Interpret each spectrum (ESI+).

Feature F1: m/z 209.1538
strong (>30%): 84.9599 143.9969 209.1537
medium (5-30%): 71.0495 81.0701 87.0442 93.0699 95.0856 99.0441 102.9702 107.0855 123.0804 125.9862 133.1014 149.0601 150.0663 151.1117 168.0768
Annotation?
Ion C13H21O2+, likely [M+H]+ of C13H20O2; structure open. Some main peaks are unassigned, so the spectrum may be mixed. RT = 3.5 min

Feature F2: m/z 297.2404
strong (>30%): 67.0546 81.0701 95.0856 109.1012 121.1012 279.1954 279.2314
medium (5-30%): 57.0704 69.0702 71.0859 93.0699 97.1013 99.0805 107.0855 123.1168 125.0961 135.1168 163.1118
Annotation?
A weak lead: FA 18:1;O2, C18H34O4, [M+H-H2O]+. RT = 3.4 min.
Annotated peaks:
  m/z 57.0704 C4H9+
  m/z 67.0546 C5H7+
  m/z 69.0702 C5H9+
  m/z 71.0859 C5H11+
  m/z 81.0701 C6H9+
  m/z 93.0699 C7H9+
  m/z 95.0856 C7H11+
  m/z 97.1013 C7H13+
  m/z 99.0805 C6H11O+
  m/z 107.0855 C8H11+
  m/z 109.1012 C8H13+
  m/z 121.1012 C9H13+
  m/z 123.1168 C9H15+
  m/z 125.0961 C8H13O+
  m/z 135.1168 C10H15+
  m/z 163.1118 C11H15O+
  m/z 279.2314 C18H31O2+

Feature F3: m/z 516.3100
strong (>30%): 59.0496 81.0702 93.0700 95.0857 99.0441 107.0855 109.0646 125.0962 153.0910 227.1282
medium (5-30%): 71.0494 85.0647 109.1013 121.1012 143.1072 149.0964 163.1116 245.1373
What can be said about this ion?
Ranked ion formulas (unconfirmed): C33H42NO4+ (96% of fragment height); C25H46N3O6S+ (100% of fragment height); C26H47NO7P+ (100% of fragment height). Assuming C33H42NO4+: fragment formulas: 227.1282 C12H19O4+, 163.1116 C11H15O+, 153.0910 C9H13O2+, 149.0964 C10H13O+, 143.1072 C8H15O2+, 125.0962 C8H13O+, 121.1012 C9H13+, 109.1013 C8H13+, 109.0646 C7H9O+, 107.0855 C8H11+, 99.0441 C5H7O2+, 95.0857 C7H11+, 93.0700 C7H9+, 85.0647 C5H9O+, 81.0702 C6H9+, 71.0494 C4H7O+, 59.0496 C3H7O+. RT = 3.4 min

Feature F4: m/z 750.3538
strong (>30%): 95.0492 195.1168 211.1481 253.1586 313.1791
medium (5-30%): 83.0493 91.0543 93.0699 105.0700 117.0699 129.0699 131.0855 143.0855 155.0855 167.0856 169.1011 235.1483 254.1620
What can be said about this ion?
Ion C34H56NO17+, likely [M+NH4]+ of C34H52O17; structure open. RT = 3.5 min.
Annotated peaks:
  m/z 83.0493 C5H7O+
  m/z 91.0543 C7H7+
  m/z 93.0699 C7H9+
  m/z 95.0492 C6H7O+
  m/z 105.0700 C8H9+
  m/z 117.0699 C9H9+
  m/z 129.0699 C10H9+
  m/z 131.0855 C10H11+
  m/z 143.0855 C11H11+
  m/z 155.0855 C12H11+
  m/z 167.0856 C13H11+
  m/z 169.1011 C13H13+
  m/z 195.1168 C15H15+
  m/z 211.1481 C16H19+
  m/z 235.1483 C18H19+
  m/z 253.1586 C18H21O+
  m/z 313.1791 C20H25O3+

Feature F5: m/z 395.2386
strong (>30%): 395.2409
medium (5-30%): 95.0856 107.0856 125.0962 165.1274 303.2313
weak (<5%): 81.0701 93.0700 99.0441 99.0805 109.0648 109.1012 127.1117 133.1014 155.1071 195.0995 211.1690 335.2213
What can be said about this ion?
Small ions: 155.1071 C9H15O2+, 133.1014 C10H13+, 125.0962 C8H13O+, 109.1012 C8H13+, 109.0648 C7H9O+, 107.0856 C8H11+, 99.0441 C5H7O2+, 95.0856 C7H11+, 93.0700 C7H9+, 81.0701 C6H9+. RT = 3.5 min

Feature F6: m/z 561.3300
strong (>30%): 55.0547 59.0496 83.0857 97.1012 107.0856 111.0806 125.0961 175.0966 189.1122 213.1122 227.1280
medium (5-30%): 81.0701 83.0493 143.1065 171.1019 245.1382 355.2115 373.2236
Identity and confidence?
Ion formula probably C28H49O11+. RT = 3.5 min.
Annotated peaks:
  m/z 55.0547 C4H7+
  m/z 59.0496 C3H7O+
  m/z 81.0701 C6H9+
  m/z 83.0493 C5H7O+
  m/z 83.0857 C6H11+
  m/z 97.1012 C7H13+
  m/z 107.0856 C8H11+
  m/z 111.0806 C7H11O+
  m/z 125.0961 C8H13O+
  m/z 143.1065 C8H15O2+
  m/z 171.1019 C9H15O3+
  m/z 175.0966 C8H15O4+
  m/z 189.1122 C9H17O4+
  m/z 213.1122 C11H17O4+
  m/z 227.1280 C12H19O4+
  m/z 245.1382 C12H21O5+
  m/z 355.2115 C19H31O6+
  m/z 373.2236 C19H33O7+

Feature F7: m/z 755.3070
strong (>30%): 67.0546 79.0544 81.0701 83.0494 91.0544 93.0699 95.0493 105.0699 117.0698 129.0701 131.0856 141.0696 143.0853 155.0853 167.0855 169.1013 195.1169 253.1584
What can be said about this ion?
Ion formula probably C34H52NaO17+. Another ion of the same compound would help confirm this. RT = 3.5 min.
Annotated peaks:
  m/z 67.0546 C5H7+
  m/z 79.0544 C6H7+
  m/z 81.0701 C6H9+
  m/z 83.0494 C5H7O+
  m/z 91.0544 C7H7+
  m/z 93.0699 C7H9+
  m/z 95.0493 C6H7O+
  m/z 105.0699 C8H9+
  m/z 117.0698 C9H9+
  m/z 129.0701 C10H9+
  m/z 131.0856 C10H11+
  m/z 141.0696 C11H9+
  m/z 143.0853 C11H11+
  m/z 155.0853 C12H11+
  m/z 167.0855 C13H11+
  m/z 169.1013 C13H13+
  m/z 195.1169 C15H15+
  m/z 253.1584 C18H21O+

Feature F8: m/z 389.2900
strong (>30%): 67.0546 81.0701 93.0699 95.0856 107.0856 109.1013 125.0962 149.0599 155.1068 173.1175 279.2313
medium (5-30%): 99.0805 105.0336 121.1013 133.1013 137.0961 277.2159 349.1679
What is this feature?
Ion C21H41O6+, likely [M+H]+ of C21H40O6; structure open. This scan alone may not settle the call. RT = 3.5 min.
Annotated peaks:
  m/z 67.0546 C5H7+
  m/z 81.0701 C6H9+
  m/z 93.0699 C7H9+
  m/z 95.0856 C7H11+
  m/z 99.0805 C6H11O+
  m/z 105.0336 C7H5O+
  m/z 107.0856 C8H11+
  m/z 109.1013 C8H13+
  m/z 121.1013 C9H13+
  m/z 125.0962 C8H13O+
  m/z 133.1013 C10H13+
  m/z 137.0961 C9H13O+
  m/z 149.0599 C9H9O2+
  m/z 155.1068 C9H15O2+
  m/z 173.1175 C9H17O3+
  m/z 277.2159 C18H29O2+
  m/z 279.2313 C18H31O2+

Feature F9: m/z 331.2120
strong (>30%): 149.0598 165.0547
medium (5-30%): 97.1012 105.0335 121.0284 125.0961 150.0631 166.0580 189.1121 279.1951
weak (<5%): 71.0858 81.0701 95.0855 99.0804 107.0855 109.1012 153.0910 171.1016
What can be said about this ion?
Ion C17H31O6+, likely [M+H]+ of C17H30O6; structure open. RT = 3.4 min.
Annotated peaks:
  m/z 97.1012 C7H13+
  m/z 105.0335 C7H5O+
  m/z 107.0855 C8H11+
  m/z 121.0284 C7H5O2+
  m/z 125.0961 C8H13O+
  m/z 149.0598 C9H9O2+
  m/z 165.0547 C9H9O3+
  m/z 171.1016 C9H15O3+
  m/z 189.1121 C9H17O4+

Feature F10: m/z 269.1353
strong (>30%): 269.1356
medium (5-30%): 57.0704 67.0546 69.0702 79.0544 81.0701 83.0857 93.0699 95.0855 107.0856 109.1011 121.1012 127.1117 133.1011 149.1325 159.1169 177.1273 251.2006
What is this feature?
Ion formula probably C12H22NaO5+. RT = 3.5 min.
Annotated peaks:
  m/z 57.0704 C4H9+
  m/z 67.0546 C5H7+
  m/z 69.0702 C5H9+
  m/z 79.0544 C6H7+
  m/z 81.0701 C6H9+
  m/z 83.0857 C6H11+
  m/z 93.0699 C7H9+
  m/z 95.0855 C7H11+
  m/z 107.0856 C8H11+
  m/z 109.1011 C8H13+
  m/z 121.1012 C9H13+
  m/z 127.1117 C8H15O+
  m/z 133.1011 C10H13+
  m/z 149.1325 C11H17+
  m/z 177.1273 C12H17O+
  m/z 269.1356 precursor

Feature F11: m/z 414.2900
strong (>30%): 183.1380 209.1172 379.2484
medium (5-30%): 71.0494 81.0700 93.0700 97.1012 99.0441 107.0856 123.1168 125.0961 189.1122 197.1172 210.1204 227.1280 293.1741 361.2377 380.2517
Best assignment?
Small ions: 123.1168 C9H15+, 107.0856 C8H11+, 97.1012 C7H13+, 93.0700 C7H9+, 81.0700 C6H9+, 71.0494 C4H7O+. RT = 3.4 min

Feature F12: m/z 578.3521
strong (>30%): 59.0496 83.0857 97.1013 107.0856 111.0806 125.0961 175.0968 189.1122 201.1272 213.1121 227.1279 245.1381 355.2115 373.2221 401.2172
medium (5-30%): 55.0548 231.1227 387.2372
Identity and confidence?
Ion formula probably C28H52NO11+. RT = 3.5 min.
Annotated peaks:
  m/z 55.0548 C4H7+
  m/z 59.0496 C3H7O+
  m/z 83.0857 C6H11+
  m/z 97.1013 C7H13+
  m/z 107.0856 C8H11+
  m/z 111.0806 C7H11O+
  m/z 125.0961 C8H13O+
  m/z 175.0968 C8H15O4+
  m/z 189.1122 C9H17O4+
  m/z 201.1272 C14H17O+
  m/z 213.1121 C11H17O4+
  m/z 227.1279 C12H19O4+
  m/z 231.1227 C11H19O5+
  m/z 245.1381 C12H21O5+
  m/z 355.2115 C19H31O6+
  m/z 373.2221 C19H33O7+
  m/z 387.2372 C20H35O7+
  m/z 401.2172 C20H33O8+

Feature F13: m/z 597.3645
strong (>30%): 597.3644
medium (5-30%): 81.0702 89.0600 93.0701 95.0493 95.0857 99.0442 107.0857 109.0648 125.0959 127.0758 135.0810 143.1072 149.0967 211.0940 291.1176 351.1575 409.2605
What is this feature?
Ion formula probably C32H53O10+. Another ion of the same compound would help confirm this. RT = 3.4 min.
Annotated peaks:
  m/z 81.0702 C6H9+
  m/z 89.0600 C4H9O2+
  m/z 93.0701 C7H9+
  m/z 95.0493 C6H7O+
  m/z 95.0857 C7H11+
  m/z 99.0442 C5H7O2+
  m/z 107.0857 C8H11+
  m/z 109.0648 C7H9O+
  m/z 125.0959 C8H13O+
  m/z 127.0758 C7H11O2+
  m/z 135.0810 C9H11O+
  m/z 143.1072 C8H15O2+
  m/z 149.0967 C10H13O+
  m/z 291.1176 C23H15+
  m/z 409.2605 C23H37O6+
  m/z 597.3644 precursor

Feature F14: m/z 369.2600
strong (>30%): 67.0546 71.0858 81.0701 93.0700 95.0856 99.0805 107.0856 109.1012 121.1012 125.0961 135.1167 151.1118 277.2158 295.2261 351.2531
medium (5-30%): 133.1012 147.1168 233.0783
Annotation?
Small ions: 151.1118 C10H15O+, 147.1168 C11H15+, 135.1167 C10H15+, 133.1012 C10H13+, 125.0961 C8H13O+, 121.1012 C9H13+, 109.1012 C8H13+, 107.0856 C8H11+, 99.0805 C6H11O+, 95.0856 C7H11+, 93.0700 C7H9+, 81.0701 C6H9+, 71.0858 C5H11+, 67.0546 C5H7+. Ranked ion formulas (unconfirmed): C19H38NaO5+ (91% of fragment height). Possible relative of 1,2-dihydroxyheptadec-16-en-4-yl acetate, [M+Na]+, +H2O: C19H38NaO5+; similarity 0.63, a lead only. RT = 3.4 min

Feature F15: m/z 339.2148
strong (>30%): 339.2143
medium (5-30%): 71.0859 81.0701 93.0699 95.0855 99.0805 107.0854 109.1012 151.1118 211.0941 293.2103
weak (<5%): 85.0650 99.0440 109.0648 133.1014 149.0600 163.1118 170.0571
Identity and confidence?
Losses from the precursor: CH2O2 to 293.2103. Small ions: 163.1118 C11H15O+, 151.1118 C10H15O+, 133.1014 C10H13+, 109.1012 C8H13+, 109.0648 C7H9O+, 107.0854 C8H11+, 99.0805 C6H11O+, 95.0855 C7H11+, 93.0699 C7H9+, 85.0650 C5H9O+, 81.0701 C6H9+, 71.0859 C5H11+. Ranked ion formulas (unconfirmed): C17H32NaO5+ (100% of fragment height). RT = 3.5 min

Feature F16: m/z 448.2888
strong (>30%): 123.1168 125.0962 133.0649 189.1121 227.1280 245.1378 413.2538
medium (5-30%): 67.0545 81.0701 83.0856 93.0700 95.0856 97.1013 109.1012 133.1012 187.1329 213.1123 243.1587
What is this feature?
Ion formula probably C22H42NO8+. RT = 3.4 min.
Annotated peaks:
  m/z 67.0545 C5H7+
  m/z 81.0701 C6H9+
  m/z 83.0856 C6H11+
  m/z 93.0700 C7H9+
  m/z 95.0856 C7H11+
  m/z 97.1013 C7H13+
  m/z 109.1012 C8H13+
  m/z 123.1168 C9H15+
  m/z 125.0962 C8H13O+
  m/z 133.0649 C9H9O+
  m/z 133.1012 C10H13+
  m/z 187.1329 C10H19O3+
  m/z 189.1121 C9H17O4+
  m/z 213.1123 C11H17O4+
  m/z 227.1280 C12H19O4+
  m/z 243.1587 C13H23O4+
  m/z 245.1378 C12H21O5+
  m/z 413.2538 C22H37O7+

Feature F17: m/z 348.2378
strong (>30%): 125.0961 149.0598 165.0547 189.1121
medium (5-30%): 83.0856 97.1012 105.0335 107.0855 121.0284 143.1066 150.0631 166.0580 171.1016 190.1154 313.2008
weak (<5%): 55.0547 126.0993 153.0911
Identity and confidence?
Ion C17H34NO6+, likely [M+NH4]+ of C17H30O6; structure open. RT = 3.4 min.
Annotated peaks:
  m/z 55.0547 C4H7+
  m/z 83.0856 C6H11+
  m/z 97.1012 C7H13+
  m/z 105.0335 C7H5O+
  m/z 107.0855 C8H11+
  m/z 121.0284 C7H5O2+
  m/z 125.0961 C8H13O+
  m/z 143.1066 C8H15O2+
  m/z 149.0598 C9H9O2+
  m/z 153.0911 C9H13O2+
  m/z 165.0547 C9H9O3+
  m/z 171.1016 C9H15O3+
  m/z 189.1121 C9H17O4+
  m/z 313.2008 C17H29O5+

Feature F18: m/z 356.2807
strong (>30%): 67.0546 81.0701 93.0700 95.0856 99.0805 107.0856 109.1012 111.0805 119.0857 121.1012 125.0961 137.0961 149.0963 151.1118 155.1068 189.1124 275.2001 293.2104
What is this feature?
Ion formula probably C20H38NO4+. This scan alone may not settle the call. RT = 3.5 min.
Annotated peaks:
  m/z 67.0546 C5H7+
  m/z 81.0701 C6H9+
  m/z 93.0700 C7H9+
  m/z 95.0856 C7H11+
  m/z 99.0805 C6H11O+
  m/z 107.0856 C8H11+
  m/z 109.1012 C8H13+
  m/z 111.0805 C7H11O+
  m/z 119.0857 C9H11+
  m/z 121.1012 C9H13+
  m/z 125.0961 C8H13O+
  m/z 137.0961 C9H13O+
  m/z 149.0963 C10H13O+
  m/z 151.1118 C10H15O+
  m/z 155.1068 C9H15O2+
  m/z 189.1124 C9H17O4+
  m/z 275.2001 C18H27O2+
  m/z 293.2104 C18H29O3+

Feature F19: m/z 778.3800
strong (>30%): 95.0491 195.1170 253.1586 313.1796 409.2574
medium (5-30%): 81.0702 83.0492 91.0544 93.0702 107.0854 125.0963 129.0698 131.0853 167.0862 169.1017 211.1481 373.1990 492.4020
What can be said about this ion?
Small ions: 169.1017 C13H13+, 131.0853 C10H11+, 129.0698 C10H9+, 125.0963 C8H13O+, 107.0854 C8H11+, 93.0702 C7H9+, 91.0544 C7H7+, 83.0492 C5H7O+, 81.0702 C6H9+. Often a marker: 91.0544 (benzyl or tropylium); isomers are possible. RT = 3.5 min

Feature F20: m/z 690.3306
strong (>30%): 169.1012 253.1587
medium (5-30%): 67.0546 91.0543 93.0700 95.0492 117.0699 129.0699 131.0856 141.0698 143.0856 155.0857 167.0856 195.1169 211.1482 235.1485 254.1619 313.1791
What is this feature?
Ion C32H52NO15+, likely [M+NH4]+ of C32H48O15; structure open. RT = 3.5 min.
Annotated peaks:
  m/z 67.0546 C5H7+
  m/z 91.0543 C7H7+
  m/z 93.0700 C7H9+
  m/z 95.0492 C6H7O+
  m/z 117.0699 C9H9+
  m/z 129.0699 C10H9+
  m/z 131.0856 C10H11+
  m/z 141.0698 C11H9+
  m/z 143.0856 C11H11+
  m/z 155.0857 C12H11+
  m/z 167.0856 C13H11+
  m/z 169.1012 C13H13+
  m/z 195.1169 C15H15+
  m/z 211.1482 C16H19+
  m/z 235.1485 C18H19+
  m/z 253.1587 C18H21O+
  m/z 313.1791 C20H25O3+

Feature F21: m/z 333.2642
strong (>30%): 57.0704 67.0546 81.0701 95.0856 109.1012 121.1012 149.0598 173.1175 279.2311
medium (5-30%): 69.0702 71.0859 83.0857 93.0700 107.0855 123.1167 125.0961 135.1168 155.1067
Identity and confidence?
Ion formula C18H37O5+; adduct and structure open. Likely class: Fatty Acyls. RT = 3.4 min.
Annotated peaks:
  m/z 57.0704 C4H9+
  m/z 67.0546 C5H7+
  m/z 69.0702 C5H9+
  m/z 71.0859 C5H11+
  m/z 81.0701 C6H9+
  m/z 83.0857 C6H11+
  m/z 93.0700 C7H9+
  m/z 95.0856 C7H11+
  m/z 107.0855 C8H11+
  m/z 109.1012 C8H13+
  m/z 121.1012 C9H13+
  m/z 123.1167 C9H15+
  m/z 125.0961 C8H13O+
  m/z 135.1168 C10H15+
  m/z 155.1067 C9H15O2+
  m/z 173.1175 C9H17O3+
  m/z 279.2311 C18H31O2+

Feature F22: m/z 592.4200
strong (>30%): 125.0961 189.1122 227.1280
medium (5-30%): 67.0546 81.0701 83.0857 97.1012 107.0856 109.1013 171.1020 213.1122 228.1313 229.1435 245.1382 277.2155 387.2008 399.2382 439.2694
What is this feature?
Ranked ion formulas (unconfirmed): C34H58NO7+ (92% of fragment height). Assuming C34H58NO7+: fragments: 439.2694 C24H39O7+, 399.2382 C21H35O7+, 277.2155 C18H29O2+, 245.1382 C12H21O5+, 229.1435 C12H21O4+, 227.1280 C12H19O4+, 213.1122 C11H17O4+, 189.1122 C9H17O4+, 171.1020 C9H15O3+, 125.0961 C8H13O+, 109.1013 C8H13+, 107.0856 C8H11+, 97.1012 C7H13+, 83.0857 C6H11+, 81.0701 C6H9+, 67.0546 C5H7+. RT = 3.4 min

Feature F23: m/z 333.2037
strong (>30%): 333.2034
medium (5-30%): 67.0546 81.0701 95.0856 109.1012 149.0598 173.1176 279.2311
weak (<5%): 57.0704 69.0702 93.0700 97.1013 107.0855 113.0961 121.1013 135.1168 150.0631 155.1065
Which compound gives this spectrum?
Ion formula probably C18H30NaO4+. RT = 3.4 min.
Annotated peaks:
  m/z 57.0704 C4H9+
  m/z 67.0546 C5H7+
  m/z 69.0702 C5H9+
  m/z 81.0701 C6H9+
  m/z 93.0700 C7H9+
  m/z 95.0856 C7H11+
  m/z 97.1013 C7H13+
  m/z 107.0855 C8H11+
  m/z 109.1012 C8H13+
  m/z 113.0961 C7H13O+
  m/z 121.1013 C9H13+
  m/z 135.1168 C10H15+
  m/z 149.0598 C9H9O2+
  m/z 155.1065 C9H15O2+
  m/z 173.1176 C9H17O3+
  m/z 333.2034 precursor

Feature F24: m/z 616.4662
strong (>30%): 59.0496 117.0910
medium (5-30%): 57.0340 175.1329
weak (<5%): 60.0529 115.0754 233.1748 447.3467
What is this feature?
[M+NH4]+ of C30H62O11, probably PPG (10), CC(O)COC(C)COC(C)COC(C)COC(C)COC(C)COC(C)COC(C)COC(C)COC(C)CO. Likely class: Organooxygen compounds. RT = 3.5 min.
Annotated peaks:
  m/z 57.0340 C3H5O+
  m/z 59.0496 C3H7O+
  m/z 115.0754 C6H11O2+
  m/z 117.0910 C6H13O2+
  m/z 175.1329 C9H19O3+
  m/z 233.1748 C12H25O4+
Ranked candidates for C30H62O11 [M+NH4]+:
  0.81 PPG (10), CC(O)COC(C)COC(C)COC(C)COC(C)COC(C)COC(C)COC(C)COC(C)COC(C)CO
  0.06 CC(O)COC(C)COC(C)COC(C)COC(C)COCC(C)OCC(C)OCC(C)OCC(C)OCC(C)O
  0.13 something else

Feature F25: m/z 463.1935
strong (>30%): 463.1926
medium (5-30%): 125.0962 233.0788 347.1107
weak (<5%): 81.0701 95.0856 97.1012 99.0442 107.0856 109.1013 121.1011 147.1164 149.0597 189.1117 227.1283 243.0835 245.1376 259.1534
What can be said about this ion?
Ion C22H32NaO9+, likely [M+Na]+ of C22H32O9; structure open. This scan alone may not settle the call. RT = 3.4 min.
Annotated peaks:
  m/z 81.0701 C6H9+
  m/z 95.0856 C7H11+
  m/z 97.1012 C7H13+
  m/z 99.0442 C5H7O2+
  m/z 107.0856 C8H11+
  m/z 109.1013 C8H13+
  m/z 121.1011 C9H13+
  m/z 125.0962 C8H13O+
  m/z 147.1164 C11H15+
  m/z 149.0597 C9H9O2+
  m/z 189.1117 C9H17O4+
  m/z 227.1283 C12H19O4+
  m/z 233.0788 C11H14NaO4+
  m/z 243.0835 C9H16NaO6+
  m/z 245.1376 C12H21O5+
  m/z 259.1534 C13H23O5+
  m/z 347.1107 C16H20NaO7+
  m/z 463.1926 precursor

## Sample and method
Organism or sample type: Homo sapiens
MS platform: Q Exactive
Study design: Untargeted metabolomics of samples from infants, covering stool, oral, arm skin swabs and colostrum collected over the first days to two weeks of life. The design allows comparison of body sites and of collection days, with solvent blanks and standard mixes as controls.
Time: day 5
Method: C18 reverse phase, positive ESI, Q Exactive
Material: feces
Extract: ethanol-water (9:1)
